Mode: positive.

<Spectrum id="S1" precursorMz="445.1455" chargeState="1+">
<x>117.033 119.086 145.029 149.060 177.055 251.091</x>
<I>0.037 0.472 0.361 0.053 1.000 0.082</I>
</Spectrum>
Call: [M+H]+ of C23H24O9; best candidate, uncertain: Diferuloyl glycerol, COc1cc(C=CC(=O)OCC(O)COC(=O)C=Cc2ccc(O)c(OC)c2)ccc1O. RT = 233 s.
Peak assignments: 119.086 C9H11+; 145.029 C9H5O2+; 149.060 C9H9O2+; 177.055 C10H9O3+; 251.091 C13H15O5+
Ranked candidates for C23H24O9 [M+H]+: Diferuloyl glycerol, COc1cc(C=CC(=O)OCC(O)COC(=O)C=Cc2ccc(O)c(OC)c2)ccc1O, p=58%; 1,2-diferuloyl-glycerol, COc1cc(C=CC(=O)OCC(CO)OC(=O)C=Cc2ccc(O)c(OC)c2)ccc1O, p=26%; not listed, p=16%

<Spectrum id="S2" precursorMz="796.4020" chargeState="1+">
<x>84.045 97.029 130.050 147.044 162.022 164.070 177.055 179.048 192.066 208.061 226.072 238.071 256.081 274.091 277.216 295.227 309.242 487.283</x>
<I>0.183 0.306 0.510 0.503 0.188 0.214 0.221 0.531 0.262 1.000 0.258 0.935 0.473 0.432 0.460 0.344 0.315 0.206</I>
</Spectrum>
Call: Low-mass fragments fit 130.050 C5H8NO3+, 84.045 C4H6NO+. Possible markers: 84.045 (glutamate or glutamine fragment). No confident formula. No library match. RT = 235 s

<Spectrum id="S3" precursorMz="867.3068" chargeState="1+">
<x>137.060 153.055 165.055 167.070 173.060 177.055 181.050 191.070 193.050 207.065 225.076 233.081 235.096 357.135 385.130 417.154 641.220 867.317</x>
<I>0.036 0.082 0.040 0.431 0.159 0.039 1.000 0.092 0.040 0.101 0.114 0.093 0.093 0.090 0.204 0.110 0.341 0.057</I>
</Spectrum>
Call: C44H51O18+; most likely C44H50O18 as [M+H]+. No structure assigned. RT = 234 s.
Peak assignments: 153.055 C8H9O3+; 167.070 C9H11O3+; 173.060 C11H9O2+; 181.050 C9H9O4+; 191.070 C11H11O3+; 193.050 C10H9O4+; 207.065 C11H11O4+; 225.076 C11H13O5+; 233.081 C13H13O4+; 235.096 C13H15O4+; 357.135 C20H21O6+; 385.130 C21H21O7+; 417.154 C22H25O8+; 641.220 C33H37O13+; 867.317 C44H51O18+ (precursor)
Ranked candidates for C44H50O18 [M+H]+: COc1cc(C(=O)C(CO)Oc2c(OC)cc(C3OCC4C(c5cc(OC)c(OC(CO)C(=O)c6cc(OC)c(O)c(OC)c6)c(OC)c5)OCC34)cc2OC)cc(OC)c1O (in silico), p=13%; not listed, p=87%

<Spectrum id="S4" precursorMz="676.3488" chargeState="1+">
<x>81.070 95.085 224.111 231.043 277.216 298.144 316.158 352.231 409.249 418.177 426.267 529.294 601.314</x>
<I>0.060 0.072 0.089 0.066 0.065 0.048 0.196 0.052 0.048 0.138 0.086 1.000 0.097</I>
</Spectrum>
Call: Low-mass fragments fit 95.085 C7H11+, 81.070 C6H9+. No confident formula. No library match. RT = 234 s

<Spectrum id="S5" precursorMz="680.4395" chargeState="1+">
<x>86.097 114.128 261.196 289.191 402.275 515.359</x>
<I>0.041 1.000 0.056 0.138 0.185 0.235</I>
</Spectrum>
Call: Tentative composition C38H58N5O6+. RT = 235 s.
Peak assignments: 86.097 C5H12N+; 114.128 C7H16N+; 261.196 C16H25N2O+; 289.191 C17H25N2O2+; 402.275 C23H36N3O3+; 515.359 C29H47N4O4+

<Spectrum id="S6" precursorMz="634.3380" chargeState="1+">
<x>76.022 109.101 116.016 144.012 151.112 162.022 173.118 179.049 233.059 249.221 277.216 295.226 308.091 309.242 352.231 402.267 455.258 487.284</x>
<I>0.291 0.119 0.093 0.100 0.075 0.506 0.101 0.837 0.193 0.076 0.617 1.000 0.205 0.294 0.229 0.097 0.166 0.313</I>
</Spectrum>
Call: Tentative composition C29H52N3O10S+. RT = 236 s.
Peak assignments: 76.022 C2H6NS+; 109.101 C8H13+; 116.016 C4H6NOS+; 144.012 C5H6NO2S+; 151.112 C10H15O+; 162.022 C5H8NO3S+; 173.118 C9H17O3+; 249.221 C17H29O+; 277.216 C18H29O2+; 295.226 C18H31O3+; 309.242 C19H33O3+; 402.267 C21H40NO4S+; 487.284 C24H43N2O6S+
Ranked candidates for C29H51N3O10S [M+H]+: CCCCCC(O)C(CC(=O)CCCCCCCCC(=O)OC)SCC(NC(=O)CCC(N)C(=O)O)C(=O)NCC(=O)O (in silico), p=8%; CCCCCCC(=O)CC(SCC(NC(=O)CCC(N)C(=O)O)C(=O)NCC(=O)O)C(O)CCCCCCCC(=O)OC (in silico), p=4%; not listed, p=88%

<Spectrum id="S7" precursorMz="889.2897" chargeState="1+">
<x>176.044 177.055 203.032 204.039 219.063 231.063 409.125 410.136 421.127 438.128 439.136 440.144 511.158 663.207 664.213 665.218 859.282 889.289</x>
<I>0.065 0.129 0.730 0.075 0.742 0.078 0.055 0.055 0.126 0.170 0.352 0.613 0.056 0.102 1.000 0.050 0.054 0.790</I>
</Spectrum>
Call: C44H50NaO18+; most likely C44H50O18 as [M+Na]+. No structure assigned. Class: Furanoid lignans. RT = 234 s.
Peak assignments: 177.055 C10H9O3+; 203.032 C9H8NaO4+; 219.063 C10H12NaO4+; 231.063 C11H12NaO4+; 409.125 C21H22NaO7+; 859.282 C43H48NaO17+; 889.289 C44H50NaO18+ (precursor)
Ranked candidates for C44H50O18 [M+Na]+: COc1cc(C(=O)C(CO)Oc2c(OC)cc(C3OCC4C(c5cc(OC)c(OC(CO)C(=O)c6cc(OC)c(O)c(OC)c6)c(OC)c5)OCC34)cc2OC)cc(OC)c1O (in silico), p=20%; not listed, p=80%

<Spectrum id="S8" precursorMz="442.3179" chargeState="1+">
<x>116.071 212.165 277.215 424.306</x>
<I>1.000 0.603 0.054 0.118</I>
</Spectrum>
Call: Tentative composition C24H44NO6+. This scan alone may not settle the call. RT = 235 s.
Peak assignments: 116.071 C5H10NO2+; 212.165 C12H22NO2+; 277.215 C18H29O2+; 424.306 C24H42NO5+

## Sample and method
Source: Zea mays
Instrument: Q-Exactive
Preparation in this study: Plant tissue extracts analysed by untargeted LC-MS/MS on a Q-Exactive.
Sample: time: time point T3; treatment: uninoculated control; material: seed
Study: Corn Time Laps II
